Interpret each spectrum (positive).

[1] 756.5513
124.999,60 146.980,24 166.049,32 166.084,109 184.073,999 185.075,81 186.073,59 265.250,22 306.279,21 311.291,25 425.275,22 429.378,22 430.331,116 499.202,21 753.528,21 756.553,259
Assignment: C42H79NO8P+; most likely C42H78NO8P as [M+H]+. No structure assigned. Likely class: Glycerophospholipids. Estimated probability 0.94. It comes off at 599 s.
Peak assignments: 124.999 = C2H6O4P+; 184.073 = C5H15NO4P+; 430.331 = C27H44NO3+; 756.553 = precursor

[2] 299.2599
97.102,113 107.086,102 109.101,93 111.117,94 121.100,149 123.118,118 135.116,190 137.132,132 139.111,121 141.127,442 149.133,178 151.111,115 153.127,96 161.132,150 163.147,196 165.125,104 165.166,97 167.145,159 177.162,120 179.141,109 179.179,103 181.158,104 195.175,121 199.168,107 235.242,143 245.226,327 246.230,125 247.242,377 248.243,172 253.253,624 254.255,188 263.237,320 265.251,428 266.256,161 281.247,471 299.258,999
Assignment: C18H35O3+; most likely C18H34O3 as [M+H]+. No structure assigned. Estimated probability 0.84. It comes off at 588 s.
Peak assignments: 97.102 = C7H13+; 107.086 = C8H11+; 109.101 = C8H13+; 111.117 = C8H15+; 135.116 = C10H15+; 137.132 = C10H17+; 139.111 = C9H15O+; 141.127 = C9H17O+; 149.133 = C11H17+; 151.111 = C10H15O+; 153.127 = C10H17O+; 161.132 = C12H17+; 163.147 = C12H19+; 179.179 = C13H23+; 181.158 = C12H21O+; 195.175 = C13H23O+; 235.242 = C17H31+ (CH2O2 + H2O lost); 245.226 = C18H29+ (3 H2O lost); 253.253 = C17H33O+ (CH2O2 lost); 263.237 = C18H31O+ (2 H2O lost); 281.247 = C18H33O2+ (H2O lost); 299.258 = precursor
Possible structures for C18H34O3 [M+H]+ (probability): 10-Oxooctadecanoic acid, CCCCCCCCC(=O)CCCCCCCCC(=O)O: 0.13; FA 18:1+1O, CCCCCCCCC1OC1CCCCCCCC(=O)O: 0.05; something else: 0.82

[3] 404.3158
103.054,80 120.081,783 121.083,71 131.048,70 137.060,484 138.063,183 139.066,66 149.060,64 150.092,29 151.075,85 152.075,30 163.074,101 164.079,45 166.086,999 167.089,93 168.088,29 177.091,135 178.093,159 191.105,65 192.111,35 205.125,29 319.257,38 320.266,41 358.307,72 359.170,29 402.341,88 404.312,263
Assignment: [M+H]+ of C25H41NO3; probably Phe-C16:0, CCCCCCCCCCCCCCCC(=O)NC(Cc1ccccc1)C(=O)O or a near isomer. Likely class: Carboxylic acids and derivatives. Estimated probability 0.82. It comes off at 593 s.
Peak assignments: 103.054 = C8H7+; 120.081 = C8H10N+; 137.060 = C8H9O2+; 149.060 = C9H9O2+; 151.075 = C9H11O2+; 166.086 = C9H12NO2+; 177.091 = C11H13O2+; 404.312 = precursor
Possible structures for C25H41NO3 [M+H]+ (probability): Phe-C16:0, CCCCCCCCCCCCCCCC(=O)NC(Cc1ccccc1)C(=O)O: 0.82; something else: 0.18

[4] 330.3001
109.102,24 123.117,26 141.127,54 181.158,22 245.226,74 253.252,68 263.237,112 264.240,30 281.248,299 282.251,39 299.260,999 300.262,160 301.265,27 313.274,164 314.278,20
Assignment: C19H40NO3+; most likely C19H36O3 as [M+NH4]+. No structure assigned. It comes off at 589 s.

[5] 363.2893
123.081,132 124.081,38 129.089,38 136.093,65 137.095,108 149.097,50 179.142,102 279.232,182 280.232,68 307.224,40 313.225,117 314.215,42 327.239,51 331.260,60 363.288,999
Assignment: Ion formula probably C23H39O3+. A better scan would help confirm this. It comes off at 579 s.

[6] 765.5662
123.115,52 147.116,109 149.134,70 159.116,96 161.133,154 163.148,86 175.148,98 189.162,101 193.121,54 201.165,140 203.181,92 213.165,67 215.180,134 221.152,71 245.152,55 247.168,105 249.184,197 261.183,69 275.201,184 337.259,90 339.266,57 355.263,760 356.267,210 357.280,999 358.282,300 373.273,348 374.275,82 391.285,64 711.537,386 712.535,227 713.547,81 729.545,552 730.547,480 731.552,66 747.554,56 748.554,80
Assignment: Ion formula probably C48H77O7+. Likely class: Steroids and steroid derivatives. Estimated probability 0.72. It comes off at 584 s.
Peak assignments: 147.116 = C11H15+; 159.116 = C12H15+; 161.133 = C12H17+; 163.148 = C12H19+; 175.148 = C13H19+; 193.121 = C12H17O2+; 215.180 = C16H23+; 245.152 = C16H21O2+; 247.168 = C16H23O2+; 249.184 = C16H25O2+; 261.183 = C17H25O2+; 275.201 = C18H27O2+; 337.259 = C17H37O6+; 339.266 = C24H35O+; 355.263 = C24H35O2+; 357.280 = C24H37O2+; 373.273 = C24H37O3+; 391.285 = C24H39O4+; 711.537 = C48H71O4+ (3 H2O lost); 729.545 = C48H73O5+ (2 H2O lost); 747.554 = C48H75O6+ (H2O lost)
Possible structures (probability): CC(CCC(=O)O)C1CCC2C3C(O)CC4CC(OC(=O)CCC(C)C5CCC6C7C(O)CC8CC(O)CCC8(C)C7CC(O)C56C)CCC4(C)C3CCC12C as [M+H-H2O]+: 0.27; CC(CCC(=O)O)C1CCC2C3C(O)CC4CC(O)(C56CC(O)CCC5(C)C5CCC7(C)C(C(C)CCC(=O)O)CCC7C5C(O)C6)CCC4(C)C3CCC12C as [M+H-H2O]+: 0.04; CC(CCC(=O)OC1CCC2(C)C(C1)CC(O)C1C2CC(O)C2(C)C(C(C)CCC(=O)O)CCC12)C1CCC2C3C(O)CC4CC(O)CCC4(C)C3CCC12C as [M+H-H2O]+: 0.04; CC(CCC(=O)OC1CCC2(C)C(C1)CC(O)C1C2CCC2(C)C(C(C)CCC(=O)O)CCC12)C1CCC2C3C(O)CC4CC(=O)CCC4(C)C3CCC12C as [M+H]+ (in silico): 0.04; something else: 0.61

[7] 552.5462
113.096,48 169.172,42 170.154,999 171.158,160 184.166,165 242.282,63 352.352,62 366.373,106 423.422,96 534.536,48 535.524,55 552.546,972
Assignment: Ranked ion formulas (unconfirmed): C34H70N3O2+ (score 0.30, explains 46%). By mass alone: 170.154 C10H20NO+. It comes off at 604 s.

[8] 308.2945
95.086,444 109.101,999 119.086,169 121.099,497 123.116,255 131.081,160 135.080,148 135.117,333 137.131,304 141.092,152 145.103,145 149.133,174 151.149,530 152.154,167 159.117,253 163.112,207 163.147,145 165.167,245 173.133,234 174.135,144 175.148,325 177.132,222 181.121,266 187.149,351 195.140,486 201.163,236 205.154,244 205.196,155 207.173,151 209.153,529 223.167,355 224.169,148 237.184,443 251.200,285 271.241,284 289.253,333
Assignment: Ion formula probably C20H38NO+. It comes off at 586 s.

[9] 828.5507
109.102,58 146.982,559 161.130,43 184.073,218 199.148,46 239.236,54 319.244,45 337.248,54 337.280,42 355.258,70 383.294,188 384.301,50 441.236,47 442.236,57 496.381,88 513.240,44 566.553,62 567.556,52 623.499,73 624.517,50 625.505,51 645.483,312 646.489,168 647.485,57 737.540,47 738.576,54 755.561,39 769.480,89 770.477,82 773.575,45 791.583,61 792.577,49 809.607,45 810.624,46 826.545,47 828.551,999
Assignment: Likely the lipid PC O-38:7;O (C46H80NO8P, [M+Na]+). Estimated probability 0.76. It comes off at 599 s.
Peak assignments: 109.102 = C8H13+; 146.982 = C2H5NaO4P+; 199.148 = C15H19+; 239.236 = C16H31O+; 769.480 = C43H71NaO8P+ (C3H9N lost)

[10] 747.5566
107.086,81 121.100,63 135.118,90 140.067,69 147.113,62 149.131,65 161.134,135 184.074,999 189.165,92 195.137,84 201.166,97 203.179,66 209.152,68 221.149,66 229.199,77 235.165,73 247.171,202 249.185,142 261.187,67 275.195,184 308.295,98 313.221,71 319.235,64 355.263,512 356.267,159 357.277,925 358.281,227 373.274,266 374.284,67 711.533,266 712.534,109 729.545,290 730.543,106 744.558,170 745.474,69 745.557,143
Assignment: Precursor loses H2O to 729.545, 2 H2O to 711.533. By mass alone: 149.131 C11H17+, 147.113 C6H15N2O2+, 121.100 C9H13+, 107.086 C8H11+. It comes off at 586 s.

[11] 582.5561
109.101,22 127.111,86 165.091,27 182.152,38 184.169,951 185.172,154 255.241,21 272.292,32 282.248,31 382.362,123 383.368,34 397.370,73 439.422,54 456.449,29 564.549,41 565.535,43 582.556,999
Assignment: Ranked ion formulas (unconfirmed): C35H72N3O3+ (score 0.12, explains 43%). It comes off at 591 s.

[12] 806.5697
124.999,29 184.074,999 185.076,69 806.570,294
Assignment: Likely the lipid PC 38:6 (C46H80NO8P, [M+H]+). Estimated probability 0.89. It comes off at 577 s.
Peak assignments: 184.074 = C5H15NO4P+; 806.570 = precursor

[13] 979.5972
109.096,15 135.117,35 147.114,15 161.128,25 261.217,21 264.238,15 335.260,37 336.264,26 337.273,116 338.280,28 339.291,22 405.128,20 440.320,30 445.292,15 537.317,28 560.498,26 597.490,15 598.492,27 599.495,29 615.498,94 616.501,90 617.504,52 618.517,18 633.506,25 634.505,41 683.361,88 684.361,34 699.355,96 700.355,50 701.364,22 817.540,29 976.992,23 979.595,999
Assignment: Precursor loses C6H10O5 to 817.540. By mass alone: 161.128 C7H17N2O2+, 135.117 C10H15+. It comes off at 596 s.

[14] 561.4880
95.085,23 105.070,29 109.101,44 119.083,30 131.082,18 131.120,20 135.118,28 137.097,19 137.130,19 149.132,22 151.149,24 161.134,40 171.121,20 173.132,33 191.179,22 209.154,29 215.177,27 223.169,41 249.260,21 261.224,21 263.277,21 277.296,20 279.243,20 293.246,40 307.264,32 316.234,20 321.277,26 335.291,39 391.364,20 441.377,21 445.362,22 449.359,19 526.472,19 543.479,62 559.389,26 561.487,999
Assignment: Composition C36H65O4+; not identified further. It comes off at 584 s.

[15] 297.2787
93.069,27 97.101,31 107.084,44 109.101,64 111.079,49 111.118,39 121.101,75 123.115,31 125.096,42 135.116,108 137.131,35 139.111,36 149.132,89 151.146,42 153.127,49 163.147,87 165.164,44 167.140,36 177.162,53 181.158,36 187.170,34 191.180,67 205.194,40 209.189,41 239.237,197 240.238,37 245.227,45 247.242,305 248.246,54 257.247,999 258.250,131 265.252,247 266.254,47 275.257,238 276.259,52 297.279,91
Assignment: Tentatively the lipid FA 18:1 methyl ester (C19H36O2, [M+H]+). Estimated probability 0.64. It comes off at 600 s.
Peak assignments: 109.101 = C8H13+; 121.101 = C9H13+; 125.096 = C8H13O+; 135.116 = C10H15+; 149.132 = C11H17+; 153.127 = C10H17O+; 163.147 = C12H19+; 165.164 = C12H21+; 209.189 = C14H25O+ (C5H12O lost); 239.237 = C16H31O+ (C3H6O lost); 245.227 = C18H29+ (CH8O2 lost); 247.242 = C18H31+ (CH6O2 lost); 257.247 = C16H33O2+ (C3H4 lost); 265.252 = C18H33O+ (CH4O lost); 297.279 = precursor

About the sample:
Organism or sample type: Homo sapiens
Instrument: maXis
Study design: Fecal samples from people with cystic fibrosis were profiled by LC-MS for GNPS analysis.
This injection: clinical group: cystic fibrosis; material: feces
Dataset: CF Fecal study
Tags: cystic fibrosis, fecal
